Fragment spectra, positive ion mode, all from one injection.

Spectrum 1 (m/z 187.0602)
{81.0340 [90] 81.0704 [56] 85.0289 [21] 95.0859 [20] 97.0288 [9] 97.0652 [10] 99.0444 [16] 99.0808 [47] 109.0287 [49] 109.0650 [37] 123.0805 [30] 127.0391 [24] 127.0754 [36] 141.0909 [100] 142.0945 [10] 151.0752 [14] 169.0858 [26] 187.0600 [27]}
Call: Tentative composition C8H11O5+. Retention 0.9 min.
Peak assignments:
81.0340: C5H5O+
81.0704: C6H9+
85.0289: C4H5O2+
97.0288: C5H5O2+ loss of C3H6O3
97.0652: C6H9O+ loss of C2H2O4
99.0444: C5H7O2+ loss of C3H4O3
99.0808: C6H11O+ loss of C2O4
109.0287: C6H5O2+ loss of C2H6O3
109.0650: C7H9O+ loss of CH2O4
127.0391: C6H7O3+ loss of C2H4O2
187.0600: precursor

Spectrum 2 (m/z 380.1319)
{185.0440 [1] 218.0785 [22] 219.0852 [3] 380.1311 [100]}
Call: Tentative composition C16H23NNaO8+. Retention 0.9 min.
Peak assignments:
218.0785: C10H13NNaO3+
219.0852: C7H16NaO6+
380.1311: precursor

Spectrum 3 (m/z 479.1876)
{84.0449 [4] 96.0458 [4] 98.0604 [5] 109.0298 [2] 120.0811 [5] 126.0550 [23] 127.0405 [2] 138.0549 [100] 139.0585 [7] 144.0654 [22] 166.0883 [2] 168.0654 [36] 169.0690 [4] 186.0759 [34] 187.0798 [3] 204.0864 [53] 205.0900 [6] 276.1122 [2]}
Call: Likely (NAG)(NAM)-None, CC(=O)NC1C(OC2C(CO)OC(O)C(NC(C)=O)C2OC(C)C(=O)O)OC(CO)C(O)C1O or a close isomer (C19H32N2O13, [M+H-H2O]+). Class: Organooxygen compounds. Retention 0.6 min.
Peak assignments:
84.0449: C4H6NO+
98.0604: C5H8NO+
120.0811: C8H10N+
126.0550: C6H8NO2+
138.0549: C7H8NO2+
144.0654: C6H10NO3+
168.0654: C8H10NO3+
186.0759: C8H12NO4+
204.0864: C8H14NO5+
Candidates, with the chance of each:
(NAG)(NAM)-None, CC(=O)NC1C(OC2C(CO)OC(O)C(NC(C)=O)C2OC(C)C(=O)O)OC(CO)C(O)C1O as [M+H-H2O]+ 48%
(NAG)(anNAM)-None, CC(=O)NC1C(OC2C3COC(O3)C(NC(C)=O)C2OC(C)C(=O)O)OC(CO)C(O)C1O as [M+H]+ 7%
beta-MurNAc-(1->4)-GlcpNAc, CC(=O)NC1C(O)OC(CO)C(OC2OC(CO)C(O)C(OC(C)C(=O)O)C2NC(C)=O)C1O as [M+H-H2O]+ 7%
CC(=O)NC1C(OC(=O)C(C)OC2C(O)C(CO)OC(O)C2NC(C)=O)OC(CO)C(O)C1O as [M+H-H2O]+ 3%
other 35%

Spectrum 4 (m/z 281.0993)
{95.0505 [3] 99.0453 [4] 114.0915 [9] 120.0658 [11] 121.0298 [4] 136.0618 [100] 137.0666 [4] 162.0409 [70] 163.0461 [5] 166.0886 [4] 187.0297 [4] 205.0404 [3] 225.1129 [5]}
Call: Tentatively 3-hydroxy-2-(7H-purin-6-ylcarbamoylamino)butanoic acid, CC(O)C(NC(=O)Nc1ncnc2nc[nH]c12)C(=O)O (C10H12N6O4, [M+H]+). Retention 1.1 min.
Peak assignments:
120.0658: C4H10NO3+
136.0618: C5H6N5+
162.0409: C6H4N5O+
Candidates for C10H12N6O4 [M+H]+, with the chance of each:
3-hydroxy-2-(7H-purin-6-ylcarbamoylamino)butanoic acid, CC(O)C(NC(=O)Nc1ncnc2nc[nH]c12)C(=O)O 63%
other 37%

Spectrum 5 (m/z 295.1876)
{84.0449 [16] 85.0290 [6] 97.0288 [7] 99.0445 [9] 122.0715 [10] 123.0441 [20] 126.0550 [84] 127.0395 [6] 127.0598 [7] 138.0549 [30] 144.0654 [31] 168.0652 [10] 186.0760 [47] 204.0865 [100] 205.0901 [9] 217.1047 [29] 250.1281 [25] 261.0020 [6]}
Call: C12H27N2O6+; most likely C12H23NO6 as [M+NH4]+. No structure assigned. Class: Organooxygen compounds. Retention 0.5 min.
Peak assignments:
84.0449: C4H6NO+
85.0290: C4H5O2+
97.0288: C5H5O2+
99.0445: C5H7O2+
123.0441: C7H7O2+
126.0550: C6H8NO2+
127.0395: C6H7O3+
138.0549: C7H8NO2+
144.0654: C6H10NO3+
250.1281: C10H20NO6+ loss of C2H7N
Candidates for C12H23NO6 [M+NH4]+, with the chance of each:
CCC(C)OC1OC(CO)C(O)C(O)C1NC(C)=O 9%
CCCCOC1OC(CO)C(O)C(O)C1NC(C)=O 9%
tert-Butyl 2-acetamido-2-deoxy-b-glucopyranoside, CC(=O)NC1C(OC(C)(C)C)OC(CO)C(O)C1O 9%
other 73%

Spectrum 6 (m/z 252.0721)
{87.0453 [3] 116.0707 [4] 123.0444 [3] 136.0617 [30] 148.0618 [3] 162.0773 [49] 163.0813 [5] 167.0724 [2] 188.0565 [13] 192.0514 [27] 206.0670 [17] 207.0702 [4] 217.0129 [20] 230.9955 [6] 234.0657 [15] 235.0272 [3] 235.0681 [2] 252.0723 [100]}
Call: Candidate ion formulas, none certain: C9H10N5O4+, score 0.35. Neutral losses: CH2O2 to 206.0670, C2H4O2 to 192.0514, CH2O2 + H2O to 188.0565. Fragments with one fitting formula: 162.0773 C7H8N5+, 148.0618 C6H6N5+, 136.0617 C5H6N5+, 116.0707 C5H10NO2+. Possible markers: 136.0617 (protonated adenine). Retention 0.8 min.

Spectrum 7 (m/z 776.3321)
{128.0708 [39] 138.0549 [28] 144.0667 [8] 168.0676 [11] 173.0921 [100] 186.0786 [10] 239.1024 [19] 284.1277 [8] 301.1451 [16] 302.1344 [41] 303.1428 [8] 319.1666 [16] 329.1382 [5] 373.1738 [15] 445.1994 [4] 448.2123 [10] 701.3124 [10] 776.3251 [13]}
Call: Fragments with one fitting formula: 173.0921 C7H13N2O3+, 138.0549 C7H8NO2+, 128.0708 C6H10NO2+. Retention 0.7 min.

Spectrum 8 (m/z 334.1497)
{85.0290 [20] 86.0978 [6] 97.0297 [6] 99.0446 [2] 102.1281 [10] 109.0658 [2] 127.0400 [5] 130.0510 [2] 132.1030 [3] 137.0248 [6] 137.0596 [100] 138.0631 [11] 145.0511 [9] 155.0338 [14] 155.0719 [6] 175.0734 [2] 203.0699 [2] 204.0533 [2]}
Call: C14H24NO8+; most likely C14H20O8 as [M+NH4]+. No structure assigned. This scan alone may not settle the call. Retention 0.8 min.
Peak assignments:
85.0290: C4H5O2+
127.0400: C6H7O3+
137.0596: C8H9O2+
155.0338: C7H7O4+
Candidates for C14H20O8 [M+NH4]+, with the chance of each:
vanilloloside, COc1cc(CO)ccc1OC1OC(CO)C(O)C(O)C1O 14%
other 86%

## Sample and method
Listed for the study as a whole: Homo sapiens, environmental samples
Acquired on: Orbitrap (Q-Exactive)
Study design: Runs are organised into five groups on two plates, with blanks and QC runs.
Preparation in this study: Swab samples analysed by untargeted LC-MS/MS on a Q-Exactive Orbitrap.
Run details: material: swab
